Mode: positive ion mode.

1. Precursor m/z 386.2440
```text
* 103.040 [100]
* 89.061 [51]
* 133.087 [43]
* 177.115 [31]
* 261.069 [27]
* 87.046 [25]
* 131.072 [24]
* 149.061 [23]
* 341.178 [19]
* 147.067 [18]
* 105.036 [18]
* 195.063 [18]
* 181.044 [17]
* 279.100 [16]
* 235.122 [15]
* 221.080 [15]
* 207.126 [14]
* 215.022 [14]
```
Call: Best ion formula, uncertain: C16H36NO9+. A better scan would help confirm this. Confidence 0.84. It comes off at 2.7 min.
Fragment ions: 89.061 C4H9O2+ | 103.040 C4H7O3+ | 131.072 C6H11O3+ | 133.087 C6H13O3+ | 147.067 C6H11O4+ | 149.061 C9H9O2+ | 341.178 C14H29O9+ (C2H7N lost)

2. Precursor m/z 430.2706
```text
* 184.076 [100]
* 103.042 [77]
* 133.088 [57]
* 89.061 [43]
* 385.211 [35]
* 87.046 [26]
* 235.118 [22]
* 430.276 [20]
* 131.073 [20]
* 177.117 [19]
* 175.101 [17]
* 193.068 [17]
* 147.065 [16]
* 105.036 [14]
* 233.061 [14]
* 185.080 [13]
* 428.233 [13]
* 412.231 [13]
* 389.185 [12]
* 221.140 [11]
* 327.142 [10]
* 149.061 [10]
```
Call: Neutral losses: C2H7N to 385.211. Small ions: 89.061 C4H9O2+, 87.046 C4H7O2+. Often a marker: 89.061 (polyethylene glycol unit); isomers are possible. No confident formula. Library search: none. It comes off at 2.9 min.

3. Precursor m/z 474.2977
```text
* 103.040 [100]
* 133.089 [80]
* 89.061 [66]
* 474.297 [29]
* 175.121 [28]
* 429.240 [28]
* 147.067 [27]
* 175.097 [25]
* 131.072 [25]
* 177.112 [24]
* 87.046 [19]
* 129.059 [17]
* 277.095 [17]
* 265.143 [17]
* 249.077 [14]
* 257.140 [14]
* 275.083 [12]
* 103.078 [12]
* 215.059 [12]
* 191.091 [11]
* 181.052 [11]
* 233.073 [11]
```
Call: Ion formula C20H44NO11+; adduct and structure open. A better scan would help confirm this. Confidence 0.95. It comes off at 3.0 min.
Fragment ions: 87.046 C4H7O2+ | 89.061 C4H9O2+ | 103.040 C4H7O3+ | 131.072 C6H11O3+ | 147.067 C6H11O4+ | 175.097 C8H15O4+ | 177.112 C8H17O4+ | 181.052 C9H9O4+ | 191.091 C8H15O5+ | 249.077 C13H13O5+ | 257.140 C13H21O5+ | 474.297 precursor

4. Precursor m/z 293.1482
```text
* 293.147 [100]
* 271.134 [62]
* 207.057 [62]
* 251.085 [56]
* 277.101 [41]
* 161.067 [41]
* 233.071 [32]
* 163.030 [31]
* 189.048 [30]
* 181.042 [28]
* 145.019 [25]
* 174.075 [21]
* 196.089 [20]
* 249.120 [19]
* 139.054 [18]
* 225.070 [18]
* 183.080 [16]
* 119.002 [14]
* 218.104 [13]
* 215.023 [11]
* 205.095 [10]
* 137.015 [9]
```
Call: Probably not a sample metabolite as such: calcium adduct ion, CaC15H25O3+. Confidence 0.55. It comes off at 3.3 min.

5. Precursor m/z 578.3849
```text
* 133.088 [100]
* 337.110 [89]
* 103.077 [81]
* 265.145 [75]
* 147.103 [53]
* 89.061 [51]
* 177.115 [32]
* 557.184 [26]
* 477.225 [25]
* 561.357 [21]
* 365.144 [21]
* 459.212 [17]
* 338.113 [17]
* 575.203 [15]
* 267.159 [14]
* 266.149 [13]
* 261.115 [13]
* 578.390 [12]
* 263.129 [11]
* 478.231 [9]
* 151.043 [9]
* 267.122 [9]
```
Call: Neutral losses: NH3 to 561.357. Small ions: 103.077 C5H11O2+, 89.061 C4H9O2+. Often a marker: 89.061 (polyethylene glycol unit); isomers are possible. No confident formula. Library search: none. It comes off at 3.6 min.

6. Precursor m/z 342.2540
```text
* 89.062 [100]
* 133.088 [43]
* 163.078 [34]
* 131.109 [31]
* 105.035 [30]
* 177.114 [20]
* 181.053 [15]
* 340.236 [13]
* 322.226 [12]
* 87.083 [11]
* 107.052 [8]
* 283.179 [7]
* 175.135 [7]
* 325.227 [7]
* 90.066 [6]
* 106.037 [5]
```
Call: Small ions: 131.109 C7H15O2+, 89.062 C4H9O2+. Often a marker: 89.062 (polyethylene glycol unit); isomers are possible. No confident formula. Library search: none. It comes off at 3.6 min.

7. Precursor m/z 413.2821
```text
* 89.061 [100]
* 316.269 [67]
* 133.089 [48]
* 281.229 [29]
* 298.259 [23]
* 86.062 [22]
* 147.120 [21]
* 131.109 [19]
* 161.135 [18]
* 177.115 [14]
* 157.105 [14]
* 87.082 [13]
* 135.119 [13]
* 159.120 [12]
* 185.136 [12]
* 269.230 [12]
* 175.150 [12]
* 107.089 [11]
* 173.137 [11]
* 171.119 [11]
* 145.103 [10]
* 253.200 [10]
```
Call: Small ions: 131.109 C7H15O2+, 89.061 C4H9O2+, 86.062 C4H8NO+. Often a marker: 89.061 (polyethylene glycol unit); isomers are possible. No confident formula. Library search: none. It comes off at 3.9 min.

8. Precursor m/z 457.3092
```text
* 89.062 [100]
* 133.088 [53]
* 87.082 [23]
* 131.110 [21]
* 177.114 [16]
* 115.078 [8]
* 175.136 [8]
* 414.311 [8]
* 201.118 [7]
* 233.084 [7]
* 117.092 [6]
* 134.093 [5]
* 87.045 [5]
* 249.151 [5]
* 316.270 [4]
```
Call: Small ions: 87.082 C5H11O+, 87.045 C4H7O2+. No confident formula. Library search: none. It comes off at 3.9 min.

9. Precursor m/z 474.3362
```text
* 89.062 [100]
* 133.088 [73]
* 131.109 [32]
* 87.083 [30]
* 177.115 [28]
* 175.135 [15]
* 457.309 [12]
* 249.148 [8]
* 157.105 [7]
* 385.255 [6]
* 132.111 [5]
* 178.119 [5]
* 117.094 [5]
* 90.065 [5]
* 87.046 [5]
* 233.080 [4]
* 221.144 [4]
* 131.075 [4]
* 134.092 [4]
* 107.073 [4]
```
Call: Neutral losses: NH3 to 457.309. Small ions: 89.062 C4H9O2+. Often a marker: 89.062 (polyethylene glycol unit); isomers are possible. No confident formula. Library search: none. It comes off at 4.0 min.

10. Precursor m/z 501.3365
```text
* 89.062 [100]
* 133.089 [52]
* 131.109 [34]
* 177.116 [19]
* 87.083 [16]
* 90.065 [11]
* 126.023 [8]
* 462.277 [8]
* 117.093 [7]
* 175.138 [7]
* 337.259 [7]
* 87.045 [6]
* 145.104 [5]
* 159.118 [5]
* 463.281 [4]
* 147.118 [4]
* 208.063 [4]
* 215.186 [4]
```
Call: Small ions: 131.109 C7H15O2+, 117.093 C6H13O2+, 89.062 C4H9O2+, 87.083 C5H11O+, 87.045 C4H7O2+. Often a marker: 89.062 (polyethylene glycol unit); isomers are possible. No confident formula. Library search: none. It comes off at 4.0 min.

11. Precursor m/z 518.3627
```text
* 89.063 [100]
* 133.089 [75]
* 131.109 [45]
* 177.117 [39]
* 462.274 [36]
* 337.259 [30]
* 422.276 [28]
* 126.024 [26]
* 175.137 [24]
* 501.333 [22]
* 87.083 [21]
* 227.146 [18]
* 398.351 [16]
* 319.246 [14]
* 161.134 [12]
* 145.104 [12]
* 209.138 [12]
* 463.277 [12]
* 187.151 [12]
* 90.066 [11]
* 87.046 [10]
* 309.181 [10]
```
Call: Neutral losses: NH3 to 501.333. Small ions: 87.046 C4H7O2+. No confident formula. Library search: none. It comes off at 4.0 min.

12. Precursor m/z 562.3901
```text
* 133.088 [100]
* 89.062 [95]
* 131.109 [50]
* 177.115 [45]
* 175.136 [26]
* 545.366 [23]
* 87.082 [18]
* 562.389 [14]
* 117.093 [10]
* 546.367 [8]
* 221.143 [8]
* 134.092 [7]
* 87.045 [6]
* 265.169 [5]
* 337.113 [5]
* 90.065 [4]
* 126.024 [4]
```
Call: Neutral losses: NH3 to 545.366. Small ions: 117.093 C6H13O2+, 89.062 C4H9O2+, 87.045 C4H7O2+. Often a marker: 89.062 (polyethylene glycol unit); isomers are possible. Ranked ion formulas (unconfirmed): C28H56N3O6S+ 0.10. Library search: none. It comes off at 4.1 min.

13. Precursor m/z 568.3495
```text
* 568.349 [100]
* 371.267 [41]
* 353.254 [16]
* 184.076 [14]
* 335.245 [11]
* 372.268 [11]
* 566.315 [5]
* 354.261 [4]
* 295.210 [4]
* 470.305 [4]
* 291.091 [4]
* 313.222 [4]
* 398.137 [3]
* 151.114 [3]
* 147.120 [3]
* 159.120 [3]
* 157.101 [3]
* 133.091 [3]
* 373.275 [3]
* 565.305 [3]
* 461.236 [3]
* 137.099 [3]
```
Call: Small ions: 151.114 C10H15O+. No confident formula. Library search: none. It comes off at 4.1 min.

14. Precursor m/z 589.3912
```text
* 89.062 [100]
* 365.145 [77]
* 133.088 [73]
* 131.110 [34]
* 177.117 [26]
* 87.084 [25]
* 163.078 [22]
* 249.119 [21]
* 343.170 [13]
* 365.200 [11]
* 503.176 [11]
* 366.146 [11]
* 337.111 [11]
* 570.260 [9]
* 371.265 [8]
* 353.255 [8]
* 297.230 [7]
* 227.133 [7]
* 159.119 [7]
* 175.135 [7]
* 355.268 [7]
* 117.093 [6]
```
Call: Small ions: 89.062 C4H9O2+. Often a marker: 89.062 (polyethylene glycol unit); isomers are possible. No confident formula. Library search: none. It comes off at 4.2 min.

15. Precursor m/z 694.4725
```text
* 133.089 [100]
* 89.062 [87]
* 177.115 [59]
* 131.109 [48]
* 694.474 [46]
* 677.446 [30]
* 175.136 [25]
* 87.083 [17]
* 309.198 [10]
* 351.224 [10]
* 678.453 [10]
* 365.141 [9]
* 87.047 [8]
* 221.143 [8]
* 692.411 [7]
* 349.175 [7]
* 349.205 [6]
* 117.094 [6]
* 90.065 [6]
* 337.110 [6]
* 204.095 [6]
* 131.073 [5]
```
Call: Neutral losses: NH3 to 677.446. Small ions: 131.109 C7H15O2+, 87.083 C5H11O+. No confident formula. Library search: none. It comes off at 4.3 min.

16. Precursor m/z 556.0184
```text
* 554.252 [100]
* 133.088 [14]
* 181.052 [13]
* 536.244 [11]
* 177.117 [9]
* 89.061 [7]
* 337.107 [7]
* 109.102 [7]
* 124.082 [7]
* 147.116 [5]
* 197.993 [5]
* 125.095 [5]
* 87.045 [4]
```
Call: Small ions: 109.102 C8H13+, 89.061 C4H9O2+. No confident formula. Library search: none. It comes off at 4.4 min.

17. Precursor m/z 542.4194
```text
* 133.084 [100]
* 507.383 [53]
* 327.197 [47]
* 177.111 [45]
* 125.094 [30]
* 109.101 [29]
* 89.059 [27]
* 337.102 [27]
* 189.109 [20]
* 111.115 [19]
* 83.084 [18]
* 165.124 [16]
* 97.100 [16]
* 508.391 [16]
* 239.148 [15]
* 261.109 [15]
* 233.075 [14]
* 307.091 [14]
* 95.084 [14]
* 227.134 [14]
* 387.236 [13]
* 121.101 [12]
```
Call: Neutral losses: H2O + NH3 to 507.383. Small ions: 97.100 C7H13+, 89.059 C4H9O2+, 83.084 C6H11+. Often a marker: 89.059 (polyethylene glycol unit); isomers are possible. No confident formula. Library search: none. It comes off at 5.6 min.

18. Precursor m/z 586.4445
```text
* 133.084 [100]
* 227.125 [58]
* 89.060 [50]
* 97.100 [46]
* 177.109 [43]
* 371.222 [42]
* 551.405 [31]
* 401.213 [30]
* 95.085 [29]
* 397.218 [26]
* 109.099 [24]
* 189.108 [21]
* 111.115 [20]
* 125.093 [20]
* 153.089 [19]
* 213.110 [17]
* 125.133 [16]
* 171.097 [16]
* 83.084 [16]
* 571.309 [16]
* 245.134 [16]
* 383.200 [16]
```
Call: Neutral losses: H2O + NH3 to 551.405. Small ions: 125.133 C9H17+, 97.100 C7H13+, 89.060 C4H9O2+. Often a marker: 89.060 (polyethylene glycol unit); isomers are possible. No confident formula. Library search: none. It comes off at 5.7 min.

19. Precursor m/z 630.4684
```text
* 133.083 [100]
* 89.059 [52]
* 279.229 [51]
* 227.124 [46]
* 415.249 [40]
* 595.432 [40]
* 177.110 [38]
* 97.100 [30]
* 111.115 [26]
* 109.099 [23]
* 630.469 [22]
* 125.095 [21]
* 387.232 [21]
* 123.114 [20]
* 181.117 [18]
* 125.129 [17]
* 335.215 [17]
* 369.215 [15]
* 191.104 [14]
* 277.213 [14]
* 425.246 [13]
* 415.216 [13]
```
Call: Neutral losses: H2O + NH3 to 595.432. Small ions: 111.115 C8H15+, 97.100 C7H13+, 89.059 C4H9O2+. Often a marker: 89.059 (polyethylene glycol unit); isomers are possible. No confident formula. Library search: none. It comes off at 5.8 min.

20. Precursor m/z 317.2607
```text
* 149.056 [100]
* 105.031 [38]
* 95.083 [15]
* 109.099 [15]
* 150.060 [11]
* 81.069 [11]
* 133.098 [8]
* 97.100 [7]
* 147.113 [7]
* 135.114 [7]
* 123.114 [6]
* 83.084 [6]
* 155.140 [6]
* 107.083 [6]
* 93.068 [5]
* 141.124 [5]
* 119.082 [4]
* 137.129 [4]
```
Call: Small ions: 97.100 C7H13+, 83.084 C6H11+. No confident formula. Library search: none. It comes off at 6.2 min.

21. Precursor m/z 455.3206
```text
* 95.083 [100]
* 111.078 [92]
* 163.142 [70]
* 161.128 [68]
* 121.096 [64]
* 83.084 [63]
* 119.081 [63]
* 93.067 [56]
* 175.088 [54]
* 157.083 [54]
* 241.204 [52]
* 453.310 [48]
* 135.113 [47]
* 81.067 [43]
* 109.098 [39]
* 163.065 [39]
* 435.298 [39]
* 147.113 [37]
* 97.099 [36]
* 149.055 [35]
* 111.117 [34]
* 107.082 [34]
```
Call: Small ions: 121.096 C4H13N2O2+, 111.117 C8H15+. No confident formula. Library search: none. It comes off at 6.9 min.

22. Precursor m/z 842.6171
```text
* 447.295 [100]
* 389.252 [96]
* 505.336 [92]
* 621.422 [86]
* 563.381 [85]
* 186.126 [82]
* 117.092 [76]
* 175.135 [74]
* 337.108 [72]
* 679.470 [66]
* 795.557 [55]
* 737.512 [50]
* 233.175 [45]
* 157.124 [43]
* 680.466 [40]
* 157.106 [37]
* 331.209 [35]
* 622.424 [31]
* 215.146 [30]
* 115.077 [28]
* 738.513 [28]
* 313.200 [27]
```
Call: Small ions: 157.124 C9H17O2+, 115.077 C6H11O2+. No confident formula. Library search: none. It comes off at 10.1 min.

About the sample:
Organism: Homo sapiens
MS platform: maXis
Preparation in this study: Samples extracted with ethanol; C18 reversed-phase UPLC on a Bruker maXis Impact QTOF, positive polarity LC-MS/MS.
Material: feces
Clinical group: healthy late preterm infant
Method: C18 RP-UPLC maXis Impact positive mode
